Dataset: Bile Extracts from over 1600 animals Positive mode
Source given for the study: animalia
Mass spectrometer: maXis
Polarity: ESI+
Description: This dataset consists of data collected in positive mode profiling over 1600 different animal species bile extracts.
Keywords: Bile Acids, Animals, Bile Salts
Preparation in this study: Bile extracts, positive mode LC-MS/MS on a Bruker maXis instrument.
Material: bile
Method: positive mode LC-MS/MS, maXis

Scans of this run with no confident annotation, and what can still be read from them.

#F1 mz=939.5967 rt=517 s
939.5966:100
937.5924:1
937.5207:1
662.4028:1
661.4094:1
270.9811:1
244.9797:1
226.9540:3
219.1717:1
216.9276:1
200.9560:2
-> Ion formula probably C51H88O13P+. A better scan would help confirm this.

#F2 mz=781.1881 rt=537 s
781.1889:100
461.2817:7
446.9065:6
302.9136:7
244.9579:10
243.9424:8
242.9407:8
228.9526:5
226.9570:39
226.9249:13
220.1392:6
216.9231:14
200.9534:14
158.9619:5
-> Likely siloxane background ion. A better scan would help confirm this. Estimated probability 0.93.

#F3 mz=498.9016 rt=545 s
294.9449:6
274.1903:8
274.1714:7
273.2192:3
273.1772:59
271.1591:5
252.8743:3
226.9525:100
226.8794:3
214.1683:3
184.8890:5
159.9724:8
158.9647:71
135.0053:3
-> Likely inorganic or metal-containing ion. A better scan would help confirm this. Estimated probability 0.74.

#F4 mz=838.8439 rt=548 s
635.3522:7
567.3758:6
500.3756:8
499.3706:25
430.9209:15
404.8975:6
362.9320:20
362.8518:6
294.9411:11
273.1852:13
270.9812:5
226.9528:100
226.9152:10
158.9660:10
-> Reads as salt cluster ion (C12H8O20F6Na11+). A better scan would help confirm this. Estimated probability 0.81.

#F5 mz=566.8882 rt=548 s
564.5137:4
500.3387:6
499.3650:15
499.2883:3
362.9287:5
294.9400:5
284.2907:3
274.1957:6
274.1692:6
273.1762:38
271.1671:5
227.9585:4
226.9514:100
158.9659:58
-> Reads as salt cluster ion (C8O8F12Na5+). Estimated probability 0.86.

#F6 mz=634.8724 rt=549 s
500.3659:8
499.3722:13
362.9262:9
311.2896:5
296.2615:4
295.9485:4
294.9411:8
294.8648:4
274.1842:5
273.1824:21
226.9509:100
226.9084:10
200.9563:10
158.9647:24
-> Likely inorganic or metal-containing ion. A better scan would help confirm this. Estimated probability 0.78.

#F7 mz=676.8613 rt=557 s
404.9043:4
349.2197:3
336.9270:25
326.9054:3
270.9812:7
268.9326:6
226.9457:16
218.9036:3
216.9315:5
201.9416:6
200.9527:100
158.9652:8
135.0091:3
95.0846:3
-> Likely inorganic or metal-containing ion. Estimated probability 0.80.

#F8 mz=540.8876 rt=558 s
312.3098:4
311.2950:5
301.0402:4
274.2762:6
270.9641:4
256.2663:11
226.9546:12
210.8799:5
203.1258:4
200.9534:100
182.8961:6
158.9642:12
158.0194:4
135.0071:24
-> Likely inorganic or metal-containing ion. Estimated probability 0.80.
